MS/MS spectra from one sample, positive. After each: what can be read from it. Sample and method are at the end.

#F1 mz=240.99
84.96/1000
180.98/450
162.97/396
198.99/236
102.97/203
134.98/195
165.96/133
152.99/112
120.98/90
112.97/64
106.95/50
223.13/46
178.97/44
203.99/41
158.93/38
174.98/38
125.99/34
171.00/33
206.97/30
Likely inorganic or metal-containing ion. Confidence 0.80. Retention 0.6 min.

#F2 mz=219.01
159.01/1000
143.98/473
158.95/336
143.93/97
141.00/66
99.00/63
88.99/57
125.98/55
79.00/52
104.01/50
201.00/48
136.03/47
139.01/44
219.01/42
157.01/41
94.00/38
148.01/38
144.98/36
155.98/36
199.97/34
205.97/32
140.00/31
Likely inorganic or metal-containing ion. A better scan would help confirm this. Confidence 0.51. Retention 0.8 min.

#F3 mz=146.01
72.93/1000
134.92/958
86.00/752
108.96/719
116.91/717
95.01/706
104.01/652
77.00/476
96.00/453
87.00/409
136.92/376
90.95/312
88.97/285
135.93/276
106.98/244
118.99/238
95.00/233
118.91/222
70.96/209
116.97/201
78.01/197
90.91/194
Likely inorganic or metal-containing ion. A better scan would help confirm this. Confidence 0.78. Retention 0.5 min.

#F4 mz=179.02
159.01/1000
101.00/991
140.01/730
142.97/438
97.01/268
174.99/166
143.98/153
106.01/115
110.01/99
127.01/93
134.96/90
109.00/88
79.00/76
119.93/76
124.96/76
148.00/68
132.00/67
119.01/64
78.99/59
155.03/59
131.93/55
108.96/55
Best ion formula, uncertain: C4H12NaO2S2+. A better scan would help confirm this. Retention 1.1 min.

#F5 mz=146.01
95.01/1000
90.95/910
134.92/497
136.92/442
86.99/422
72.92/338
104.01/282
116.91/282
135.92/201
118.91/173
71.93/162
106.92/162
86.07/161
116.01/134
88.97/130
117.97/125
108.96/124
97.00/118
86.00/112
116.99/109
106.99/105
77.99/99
Likely inorganic or metal-containing ion. A better scan would help confirm this. Confidence 0.72. Retention 1.0 min.

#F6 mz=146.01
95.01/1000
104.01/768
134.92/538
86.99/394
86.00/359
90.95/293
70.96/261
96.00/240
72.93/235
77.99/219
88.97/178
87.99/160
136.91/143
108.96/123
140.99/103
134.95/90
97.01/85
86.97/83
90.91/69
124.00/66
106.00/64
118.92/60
Likely inorganic or metal-containing ion. A better scan would help confirm this. Confidence 0.73. Retention 1.1 min.

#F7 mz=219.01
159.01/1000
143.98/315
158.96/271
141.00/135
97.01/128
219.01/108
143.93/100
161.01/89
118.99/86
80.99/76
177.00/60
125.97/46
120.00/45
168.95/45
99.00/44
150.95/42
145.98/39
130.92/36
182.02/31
Likely inorganic or metal-containing ion. A better scan would help confirm this. Confidence 0.60. Retention 1.0 min.

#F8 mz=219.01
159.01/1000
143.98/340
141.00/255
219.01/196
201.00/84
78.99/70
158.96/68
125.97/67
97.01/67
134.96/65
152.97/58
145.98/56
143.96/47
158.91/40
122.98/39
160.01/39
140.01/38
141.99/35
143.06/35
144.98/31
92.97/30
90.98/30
Likely inorganic or metal-containing ion. A better scan would help confirm this. Confidence 0.52. Retention 1.0 min.

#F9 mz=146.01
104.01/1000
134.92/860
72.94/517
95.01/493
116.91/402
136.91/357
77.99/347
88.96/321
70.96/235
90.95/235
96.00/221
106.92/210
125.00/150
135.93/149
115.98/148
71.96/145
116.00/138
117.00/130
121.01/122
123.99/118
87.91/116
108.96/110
Likely inorganic or metal-containing ion. A better scan would help confirm this. Confidence 0.78. Retention 0.5 min.

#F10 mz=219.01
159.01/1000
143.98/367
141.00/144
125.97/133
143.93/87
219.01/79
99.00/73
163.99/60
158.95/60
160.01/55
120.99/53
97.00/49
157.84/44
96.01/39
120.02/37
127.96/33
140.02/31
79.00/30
Likely inorganic or metal-containing ion. A better scan would help confirm this. Confidence 0.57. Retention 1.0 min.

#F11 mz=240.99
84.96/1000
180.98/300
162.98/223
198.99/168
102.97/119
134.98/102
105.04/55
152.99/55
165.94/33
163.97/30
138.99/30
Likely inorganic or metal-containing ion. Confidence 0.80. Retention 0.8 min.

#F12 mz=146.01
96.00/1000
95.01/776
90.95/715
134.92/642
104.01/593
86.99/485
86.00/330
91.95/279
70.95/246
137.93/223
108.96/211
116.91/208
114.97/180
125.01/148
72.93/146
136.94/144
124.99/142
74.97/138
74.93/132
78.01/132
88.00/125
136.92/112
Likely inorganic or metal-containing ion. A better scan would help confirm this. Confidence 0.74. Retention 0.8 min.

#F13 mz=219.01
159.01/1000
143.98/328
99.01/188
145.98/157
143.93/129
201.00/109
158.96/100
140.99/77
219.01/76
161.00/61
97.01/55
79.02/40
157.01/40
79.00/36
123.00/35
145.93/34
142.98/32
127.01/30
Likely inorganic or metal-containing ion. A better scan would help confirm this. Confidence 0.68. Retention 0.7 min.

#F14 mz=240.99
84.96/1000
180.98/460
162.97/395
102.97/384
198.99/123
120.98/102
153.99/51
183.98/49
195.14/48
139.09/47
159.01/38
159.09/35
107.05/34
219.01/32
Likely inorganic or metal-containing ion. Confidence 0.80. Retention 0.9 min.

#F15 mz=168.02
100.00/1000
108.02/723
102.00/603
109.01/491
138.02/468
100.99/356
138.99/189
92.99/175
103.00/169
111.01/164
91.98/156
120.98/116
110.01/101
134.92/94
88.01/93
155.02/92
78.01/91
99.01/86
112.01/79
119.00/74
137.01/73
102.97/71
Probably not a sample metabolite as such: magnesium adduct ion, MgC5H8N2OS+. Confidence 0.67. Retention 0.7 min.

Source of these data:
Instrument: Maxis II HD Bruker q-TOF
Run type: standard
Title: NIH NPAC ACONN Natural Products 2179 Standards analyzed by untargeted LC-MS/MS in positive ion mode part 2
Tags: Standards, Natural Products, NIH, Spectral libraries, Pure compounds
